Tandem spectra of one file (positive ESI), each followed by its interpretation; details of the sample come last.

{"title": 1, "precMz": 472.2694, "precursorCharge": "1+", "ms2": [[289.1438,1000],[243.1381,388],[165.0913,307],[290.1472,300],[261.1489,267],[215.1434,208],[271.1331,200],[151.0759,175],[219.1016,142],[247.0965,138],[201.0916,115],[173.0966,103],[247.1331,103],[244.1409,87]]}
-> Ion C27H38NO6+, likely [M+NH4]+ of C27H34O6; structure open. Confidence 0.88. Eluted at 5.9 min.
Annotated peaks: 289.1438 C17H21O4+ | 271.1331 C17H19O3+ | 261.1489 C16H21O3+ | 247.1331 C15H19O3+ | 247.0965 C14H15O4+ | 243.1381 C16H19O2+ | 219.1016 C13H15O3+ | 215.1434 C15H19O+ | 201.0916 C13H13O2+ | 173.0966 C12H13O+ | 165.0913 C10H13O2+ | 151.0759 C9H11O2+

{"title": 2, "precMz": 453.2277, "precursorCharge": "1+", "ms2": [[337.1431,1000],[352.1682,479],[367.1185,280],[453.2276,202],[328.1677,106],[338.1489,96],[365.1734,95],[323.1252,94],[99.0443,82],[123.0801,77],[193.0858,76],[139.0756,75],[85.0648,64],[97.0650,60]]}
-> Ion C27H33O6+, likely [M+H]+ of C27H32O6; structure open. Confidence 0.84. Eluted at 5.9 min.
Annotated peaks: 453.2276 precursor | 367.1185 C21H19O6+ (loss of C6H14) | 352.1682 C22H24O4+• | 337.1431 C21H21O4+ | 328.1677 C20H24O4+• | 193.0858 C11H13O3+ | 139.0756 C8H11O2+ | 99.0443 C5H7O2+ | 97.0650 C6H9O+ | 85.0648 C5H9O+

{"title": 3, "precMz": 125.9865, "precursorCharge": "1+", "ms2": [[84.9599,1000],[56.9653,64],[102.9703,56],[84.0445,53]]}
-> Likely calcium adduct ion: CaC3H4NO2+. Confidence 0.65. Eluted at 5.9 min.

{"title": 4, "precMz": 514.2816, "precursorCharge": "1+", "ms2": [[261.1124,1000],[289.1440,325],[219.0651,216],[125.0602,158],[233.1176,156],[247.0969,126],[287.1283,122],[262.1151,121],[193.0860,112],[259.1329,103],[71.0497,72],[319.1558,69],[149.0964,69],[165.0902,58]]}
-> Fragments with one fitting formula: 149.0964 C10H13O+, 125.0602 C7H9O2+, 71.0497 C4H7O+. Eluted at 5.9 min.

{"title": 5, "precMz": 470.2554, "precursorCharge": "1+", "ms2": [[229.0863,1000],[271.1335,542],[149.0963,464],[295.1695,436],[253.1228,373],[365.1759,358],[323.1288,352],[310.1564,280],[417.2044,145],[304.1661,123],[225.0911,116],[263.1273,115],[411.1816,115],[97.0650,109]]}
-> Ion C27H36NO6+, likely [M+NH4]+ of C27H32O6; structure open. A better scan would help confirm this. Confidence 0.88. Eluted at 6.0 min.
Annotated peaks: 411.1816 C24H27O6+ (loss of C3H9N) | 365.1759 C23H25O4+ | 323.1288 C20H19O4+ | 310.1564 C20H22O3+• | 295.1695 C20H23O2+ | 271.1335 C17H19O3+ | 263.1273 C15H19O4+ | 253.1228 C17H17O2+ | 229.0863 C14H13O3+ | 225.0911 C15H13O2+ | 149.0963 C10H13O+ | 97.0650 C6H9O+

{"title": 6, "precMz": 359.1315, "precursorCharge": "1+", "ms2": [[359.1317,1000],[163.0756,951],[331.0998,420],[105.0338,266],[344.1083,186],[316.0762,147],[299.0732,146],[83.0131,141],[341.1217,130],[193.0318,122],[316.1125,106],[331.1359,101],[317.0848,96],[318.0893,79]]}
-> Tentative composition C20H23O4S+. Confidence 0.55. Eluted at 6.0 min.
Annotated peaks: 359.1317 precursor | 344.1083 C19H20O4S+• | 341.1217 C20H21O3S+ (loss of H2O) | 331.1359 C19H23O3S+ (loss of CO) | 331.0998 C18H19O4S+ (loss of C2H4) | 317.0848 C17H17O4S+ (loss of C3H6) | 316.1125 C18H20O3S+• | 316.0762 C17H16O4S+• | 299.0732 C17H15O3S+ (loss of C3H8O) | 193.0318 C10H9O2S+ | 163.0756 C10H11O2+ | 105.0338 C7H5O+ | 83.0131 C4H3O2+

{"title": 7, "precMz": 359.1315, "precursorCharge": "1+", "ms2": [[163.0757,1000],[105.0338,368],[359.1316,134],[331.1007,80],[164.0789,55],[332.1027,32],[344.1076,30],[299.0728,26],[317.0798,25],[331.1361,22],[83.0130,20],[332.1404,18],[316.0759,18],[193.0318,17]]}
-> Unassigned. Eluted at 6.0 min.

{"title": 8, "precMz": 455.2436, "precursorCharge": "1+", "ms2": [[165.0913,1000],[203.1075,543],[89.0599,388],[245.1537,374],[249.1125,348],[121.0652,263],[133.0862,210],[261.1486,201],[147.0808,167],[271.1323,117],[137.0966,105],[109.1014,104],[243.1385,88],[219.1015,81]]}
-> Tentative composition C27H35O6+. Confidence 0.82. Eluted at 6.0 min.
Annotated peaks: 271.1323 C17H19O3+ | 261.1486 C16H21O3+ | 249.1125 C14H17O4+ | 245.1537 C16H21O2+ | 243.1385 C16H19O2+ | 219.1015 C13H15O3+ | 203.1075 C13H15O2+ | 165.0913 C10H13O2+ | 147.0808 C10H11O+ | 137.0966 C9H13O+ | 121.0652 C8H9O+ | 109.1014 C8H13+

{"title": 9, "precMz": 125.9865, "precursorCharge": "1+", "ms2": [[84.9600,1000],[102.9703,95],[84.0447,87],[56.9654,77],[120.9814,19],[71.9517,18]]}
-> Likely calcium adduct ion: CaC3H4NO2+. Confidence 0.65. Eluted at 6.0 min.

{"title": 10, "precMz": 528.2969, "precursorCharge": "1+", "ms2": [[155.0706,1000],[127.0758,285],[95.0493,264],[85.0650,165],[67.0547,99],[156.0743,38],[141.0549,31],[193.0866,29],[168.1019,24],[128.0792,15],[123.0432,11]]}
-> Formula candidates: C30H42NO7+ 0.86. Under C30H42NO7+: main product ions: 155.0706 C8H11O3+, 127.0758 C7H11O2+, 95.0493 C6H7O+, 85.0650 C5H9O+, 67.0547 C5H7+. Eluted at 6.0 min.

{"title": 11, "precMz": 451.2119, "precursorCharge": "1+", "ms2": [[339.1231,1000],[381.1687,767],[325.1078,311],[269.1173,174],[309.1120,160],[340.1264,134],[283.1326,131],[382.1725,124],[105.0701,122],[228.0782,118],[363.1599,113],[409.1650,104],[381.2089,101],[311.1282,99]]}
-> Tentative composition C27H31O6+. Confidence 0.52. Eluted at 6.1 min.
Annotated peaks: 409.1650 C24H25O6+ (loss of C3H6) | 381.2089 C24H29O4+ (loss of C3H2O2) | 363.1599 C23H23O4+ (loss of C4H8O2) | 339.1231 C20H19O5+ | 325.1078 C19H17O5+ | 311.1282 C19H19O4+ | 309.1120 C19H17O4+ | 283.1326 C18H19O3+ | 269.1173 C17H17O3+ | 228.0782 C14H12O3+• | 105.0701 C8H9+

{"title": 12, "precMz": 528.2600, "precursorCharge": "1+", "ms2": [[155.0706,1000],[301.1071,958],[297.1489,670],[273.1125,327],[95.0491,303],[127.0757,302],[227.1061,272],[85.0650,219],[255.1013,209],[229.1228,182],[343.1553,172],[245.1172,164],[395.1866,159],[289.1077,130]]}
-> Ion C29H38NO8+, likely [M+NH4]+ of C29H34O8; structure open. A better scan would help confirm this. Confidence 0.81. Eluted at 6.1 min.
Annotated peaks: 395.1866 C24H27O5+ | 343.1553 C20H23O5+ | 301.1071 C17H17O5+ | 297.1489 C19H21O3+ | 289.1077 C16H17O5+ | 273.1125 C16H17O4+ | 255.1013 C16H15O3+ | 245.1172 C15H17O3+ | 229.1228 C15H17O2+ | 227.1061 C15H15O2+ | 155.0706 C8H11O3+ | 127.0757 C7H11O2+ | 95.0491 C6H7O+ | 85.0650 C5H9O+

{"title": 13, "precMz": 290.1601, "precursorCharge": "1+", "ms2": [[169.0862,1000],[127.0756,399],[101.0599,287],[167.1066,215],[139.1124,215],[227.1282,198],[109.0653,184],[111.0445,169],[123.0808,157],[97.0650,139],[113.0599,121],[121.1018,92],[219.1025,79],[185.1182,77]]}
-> Ion C13H24NO6+, likely [M+NH4]+ of C13H20O6; structure open. Confidence 0.90. Eluted at 6.1 min.
Ranked candidates for C13H20O6 [M+NH4]+: 6,8-dioxotridecanedioic acid, O=C(O)CCCCC(=O)CC(=O)CCCCC(=O)O: 0.05 | CCC1CC(=O)OC(C)CC(=O)OC(C)CC(=O)O1: 0.03 | CC(C)(CC(=O)CC(=O)CC(C)(C)C(=O)O)C(=O)O (in silico): 0.03 | other: 0.89
Annotated peaks: 227.1282 C12H19O4+ (loss of CH5NO2) | 219.1025 C13H15O3+ (loss of H9NO3) | 185.1182 C10H17O3+ | 169.0862 C9H13O3+ | 167.1066 C10H15O2+ | 139.1124 C9H15O+ | 127.0756 C7H11O2+ | 121.1018 C9H13+ | 113.0599 C6H9O2+ | 111.0445 C6H7O2+ | 109.0653 C7H9O+ | 101.0599 C5H9O2+ | 97.0650 C6H9O+

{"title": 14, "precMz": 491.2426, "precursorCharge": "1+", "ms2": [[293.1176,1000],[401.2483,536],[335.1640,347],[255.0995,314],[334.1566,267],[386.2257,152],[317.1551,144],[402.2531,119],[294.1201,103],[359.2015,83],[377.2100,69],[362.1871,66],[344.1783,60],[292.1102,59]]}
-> Tentative composition C30H35O6+. Confidence 0.64. Eluted at 6.1 min.
Annotated peaks: 401.2483 C28H33O2+ (loss of C2H2O4) | 386.2257 C27H30O2+• | 359.2015 C25H27O2+ | 335.1640 C22H23O3+ | 334.1566 C22H22O3+• | 317.1551 C22H21O2+ | 293.1176 C19H17O3+

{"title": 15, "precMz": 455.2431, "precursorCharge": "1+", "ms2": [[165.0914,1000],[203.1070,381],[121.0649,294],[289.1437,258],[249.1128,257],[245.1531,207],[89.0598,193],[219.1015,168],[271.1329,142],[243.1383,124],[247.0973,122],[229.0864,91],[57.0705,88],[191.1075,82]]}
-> Tentative composition C27H35O6+. Confidence 0.82. Eluted at 6.1 min.
Annotated peaks: 289.1437 C17H21O4+ | 271.1329 C17H19O3+ | 249.1128 C14H17O4+ | 247.0973 C14H15O4+ | 245.1531 C16H21O2+ | 243.1383 C16H19O2+ | 229.0864 C14H13O3+ | 219.1015 C13H15O3+ | 203.1070 C13H15O2+ | 191.1075 C12H15O2+ | 165.0914 C10H13O2+ | 121.0649 C8H9O+ | 57.0705 C4H9+

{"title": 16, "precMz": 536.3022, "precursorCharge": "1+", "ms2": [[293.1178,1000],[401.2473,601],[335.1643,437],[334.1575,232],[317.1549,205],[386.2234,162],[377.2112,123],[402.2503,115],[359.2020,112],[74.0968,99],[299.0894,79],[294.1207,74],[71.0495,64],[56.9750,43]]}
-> Fragments with one fitting formula: 74.0968 C4H12N+, 71.0495 C4H7O+. Eluted at 6.1 min.

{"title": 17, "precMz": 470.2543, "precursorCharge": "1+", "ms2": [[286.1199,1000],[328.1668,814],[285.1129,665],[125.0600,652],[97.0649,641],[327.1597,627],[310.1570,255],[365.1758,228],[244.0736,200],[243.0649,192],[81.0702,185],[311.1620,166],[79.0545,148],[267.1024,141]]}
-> Ion C27H36NO6+, likely [M+NH4]+ of C27H32O6; structure open. Confidence 0.89. Eluted at 6.1 min.
Annotated peaks: 365.1758 C23H25O4+ | 328.1668 C20H24O4+• | 327.1597 C20H23O4+ | 310.1570 C20H22O3+• | 286.1199 C17H18O4+• | 285.1129 C17H17O4+ | 267.1024 C17H15O3+ | 244.0736 C14H12O4+• | 243.0649 C14H11O4+ | 125.0600 C7H9O2+ | 97.0649 C6H9O+ | 81.0702 C6H9+ | 79.0545 C6H7+

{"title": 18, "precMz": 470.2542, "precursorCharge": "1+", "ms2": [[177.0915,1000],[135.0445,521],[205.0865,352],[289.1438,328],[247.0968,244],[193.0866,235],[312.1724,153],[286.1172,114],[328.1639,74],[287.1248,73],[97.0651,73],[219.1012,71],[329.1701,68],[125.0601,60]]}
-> Ion C27H36NO6+, likely [M+NH4]+ of C27H32O6; structure open. Confidence 0.87. Eluted at 6.2 min.
Annotated peaks: 312.1724 C20H24O3+• | 289.1438 C17H21O4+ | 247.0968 C14H15O4+ | 219.1012 C13H15O3+ | 205.0865 C12H13O3+ | 193.0866 C11H13O3+ | 177.0915 C11H13O2+ | 135.0445 C8H7O2+ | 125.0601 C7H9O2+ | 97.0651 C6H9O+

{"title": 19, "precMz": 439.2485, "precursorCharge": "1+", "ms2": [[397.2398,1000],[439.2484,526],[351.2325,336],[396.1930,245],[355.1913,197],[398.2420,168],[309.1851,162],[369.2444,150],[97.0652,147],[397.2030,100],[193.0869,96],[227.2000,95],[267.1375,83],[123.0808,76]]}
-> Ion C27H35O5+, likely [M+H]+ of C27H34O5; structure open. Confidence 0.71. Eluted at 6.2 min.
Annotated peaks: 439.2484 precursor | 397.2398 C25H33O4+ (loss of C2H2O) | 397.2030 C24H29O5+ (loss of C3H6) | 396.1930 C24H28O5+• | 369.2444 C24H33O3+ (loss of C3H2O2) | 355.1913 C22H27O4+ (loss of C5H8O) | 351.2325 C24H31O2+ (loss of C3H4O3) | 309.1851 C21H25O2+ | 267.1375 C18H19O2+ | 227.2000 C14H27O2+ | 193.0869 C11H13O3+ | 97.0652 C6H9O+

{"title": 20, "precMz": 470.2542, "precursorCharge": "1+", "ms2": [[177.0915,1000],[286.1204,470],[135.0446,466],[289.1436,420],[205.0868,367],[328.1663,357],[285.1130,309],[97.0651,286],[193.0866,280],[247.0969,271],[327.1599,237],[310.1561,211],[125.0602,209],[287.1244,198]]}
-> Ion C27H36NO6+, likely [M+NH4]+ of C27H32O6; structure open. Confidence 0.84. Eluted at 6.2 min.
Annotated peaks: 328.1663 C20H24O4+• | 327.1599 C20H23O4+ | 310.1561 C20H22O3+• | 289.1436 C17H21O4+ | 286.1204 C17H18O4+• | 285.1130 C17H17O4+ | 247.0969 C14H15O4+ | 205.0868 C12H13O3+ | 193.0866 C11H13O3+ | 177.0915 C11H13O2+ | 135.0446 C8H7O2+ | 125.0602 C7H9O2+ | 97.0651 C6H9O+

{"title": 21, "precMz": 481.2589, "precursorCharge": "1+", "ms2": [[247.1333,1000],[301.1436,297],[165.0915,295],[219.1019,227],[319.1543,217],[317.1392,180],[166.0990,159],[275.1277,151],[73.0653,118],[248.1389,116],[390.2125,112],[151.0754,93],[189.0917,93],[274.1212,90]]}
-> Tentative composition C29H37O6+. Confidence 0.82. Eluted at 6.2 min.
Annotated peaks: 319.1543 C18H23O5+ | 317.1392 C18H21O5+ | 301.1436 C18H21O4+ | 275.1277 C16H19O4+ | 247.1333 C15H19O3+ | 219.1019 C13H15O3+ | 189.0917 C12H13O2+ | 166.0990 C10H14O2+• | 165.0915 C10H13O2+ | 151.0754 C9H11O2+ | 73.0653 C4H9O+

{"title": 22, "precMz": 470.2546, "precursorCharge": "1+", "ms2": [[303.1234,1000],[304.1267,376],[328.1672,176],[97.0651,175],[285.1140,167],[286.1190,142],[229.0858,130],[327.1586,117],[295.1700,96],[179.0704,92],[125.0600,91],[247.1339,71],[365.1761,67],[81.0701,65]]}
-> Tentative composition C27H36NO6+. A better scan would help confirm this. Confidence 0.82. Eluted at 6.2 min.
Annotated peaks: 365.1761 C23H25O4+ | 328.1672 C20H24O4+• | 327.1586 C20H23O4+ | 303.1234 C17H19O5+ | 295.1700 C20H23O2+ | 285.1140 C17H17O4+ | 247.1339 C15H19O3+ | 229.0858 C14H13O3+ | 179.0704 C10H11O3+ | 125.0600 C7H9O2+ | 97.0651 C6H9O+ | 81.0701 C6H9+

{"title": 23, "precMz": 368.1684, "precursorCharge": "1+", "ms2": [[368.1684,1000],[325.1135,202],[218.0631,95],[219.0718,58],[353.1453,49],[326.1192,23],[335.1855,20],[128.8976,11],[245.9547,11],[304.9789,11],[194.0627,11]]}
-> Ion C22H26NO2S+, likely [M+H]+ of C22H25NO2S; structure open. Confidence 0.78. Eluted at 6.2 min.
Annotated peaks: 368.1684 precursor | 353.1453 C21H23NO2S+• | 325.1135 C19H19NO2S+• | 219.0718 C12H13NOS+• | 218.0631 C12H12NOS+

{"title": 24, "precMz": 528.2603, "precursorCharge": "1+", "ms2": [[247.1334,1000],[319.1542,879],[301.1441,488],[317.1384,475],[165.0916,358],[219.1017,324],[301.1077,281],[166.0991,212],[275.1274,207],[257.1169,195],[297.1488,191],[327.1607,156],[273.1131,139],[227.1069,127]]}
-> Ion C29H38NO8+, likely [M+NH4]+ of C29H34O8; structure open. Confidence 0.89. Eluted at 6.2 min.
Annotated peaks: 327.1607 C20H23O4+ | 319.1542 C18H23O5+ | 317.1384 C18H21O5+ | 301.1441 C18H21O4+ | 301.1077 C17H17O5+ | 297.1488 C19H21O3+ | 275.1274 C16H19O4+ | 273.1131 C16H17O4+ | 257.1169 C16H17O3+ | 247.1334 C15H19O3+ | 227.1069 C15H15O2+ | 219.1017 C13H15O3+ | 166.0991 C10H14O2+• | 165.0916 C10H13O2+

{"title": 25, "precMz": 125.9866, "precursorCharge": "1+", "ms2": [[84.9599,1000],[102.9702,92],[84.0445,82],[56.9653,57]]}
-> Likely calcium adduct ion: CaC3H4NO2+. Confidence 0.65. Eluted at 6.3 min.

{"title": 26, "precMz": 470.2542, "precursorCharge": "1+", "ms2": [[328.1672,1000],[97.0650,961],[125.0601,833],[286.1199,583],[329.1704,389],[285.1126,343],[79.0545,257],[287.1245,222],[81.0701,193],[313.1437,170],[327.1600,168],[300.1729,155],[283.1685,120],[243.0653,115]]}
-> Ion C27H36NO6+, likely [M+NH4]+ of C27H32O6; structure open. Confidence 0.90. Eluted at 6.3 min.
Annotated peaks: 328.1672 C20H24O4+• | 327.1600 C20H23O4+ | 313.1437 C19H21O4+ | 300.1729 C19H24O3+• | 286.1199 C17H18O4+• | 285.1126 C17H17O4+ | 243.0653 C14H11O4+ | 125.0601 C7H9O2+ | 97.0650 C6H9O+ | 81.0701 C6H9+ | 79.0545 C6H7+

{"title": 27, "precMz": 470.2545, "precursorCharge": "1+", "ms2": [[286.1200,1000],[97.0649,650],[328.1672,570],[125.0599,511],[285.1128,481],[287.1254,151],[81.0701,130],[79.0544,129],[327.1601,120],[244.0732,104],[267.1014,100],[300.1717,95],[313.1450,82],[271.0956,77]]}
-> Ion C27H36NO6+, likely [M+NH4]+ of C27H32O6; structure open. Confidence 0.89. Eluted at 6.3 min.
Annotated peaks: 328.1672 C20H24O4+• | 327.1601 C20H23O4+ | 313.1450 C19H21O4+ | 286.1200 C17H18O4+• | 285.1128 C17H17O4+ | 267.1014 C17H15O3+ | 244.0732 C14H12O4+• | 125.0599 C7H9O2+ | 97.0649 C6H9O+ | 81.0701 C6H9+ | 79.0544 C6H7+

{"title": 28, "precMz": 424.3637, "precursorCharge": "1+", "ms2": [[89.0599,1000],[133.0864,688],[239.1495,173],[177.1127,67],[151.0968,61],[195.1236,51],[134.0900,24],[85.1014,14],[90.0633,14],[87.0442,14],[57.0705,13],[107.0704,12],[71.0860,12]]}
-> Likely Laureth-5, CCCCCCCCCCCCOCCOCCOCCOCCOCCO or a close isomer (C22H46O6, [M+NH4]+). Confidence 0.78. Eluted at 6.4 min.
Ranked candidates for C22H46O6 [M+NH4]+: Laureth-5, CCCCCCCCCCCCOCCOCCOCCOCCOCCO: 0.49 | CCCCCCCCCCC(C)OCCOCCOCCOCCOCCO: 0.17 | CCCCCCCCCC(CC)OCCOCCOCCOCCOCCO: 0.09 | CCCCCCCC(CCCC)OCCOCCOCCOCCOCCO: 0.04 | other: 0.21
Annotated peaks: 239.1495 C10H23O6+ | 195.1236 C8H19O5+ | 151.0968 C6H15O4+

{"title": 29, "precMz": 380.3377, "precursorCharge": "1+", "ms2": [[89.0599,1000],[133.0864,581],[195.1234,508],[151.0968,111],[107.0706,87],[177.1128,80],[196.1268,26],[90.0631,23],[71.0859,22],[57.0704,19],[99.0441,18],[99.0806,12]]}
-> [M+NH4]+ of C20H42O5; a weak lead is 3,6,9,12-Tetraoxatetracosan-1-ol, CCCCCCCCCCCCOCCOCCOCCOCCO or something close to it. Class: Organooxygen compounds. Confidence 0.69. Eluted at 6.4 min.
Ranked candidates for C20H42O5 [M+NH4]+: 3,6,9,12-Tetraoxatetracosan-1-ol, CCCCCCCCCCCCOCCOCCOCCOCCO: 0.69 | 2-[2-[2-(2-dodecan-2-yloxyethoxy)ethoxy]ethoxy]ethanol, CCCCCCCCCCC(C)OCCOCCOCCOCCO: 0.09 | 2-[2-[2-(2-dodecan-3-yloxyethoxy)ethoxy]ethoxy]ethanol, CCCCCCCCCC(CC)OCCOCCOCCOCCO: 0.06 | other: 0.16
Annotated peaks: 195.1234 C8H19O5+ | 151.0968 C6H15O4+ | 107.0706 C4H11O3+

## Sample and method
Source: Homo sapiens
Instrument: Q Exactive
Material: tooth crown (enamel and dentin)
Treatment: peroxymonosulfate bleaching
Method: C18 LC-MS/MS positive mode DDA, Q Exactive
Title: phase 3 300 human teeth samples
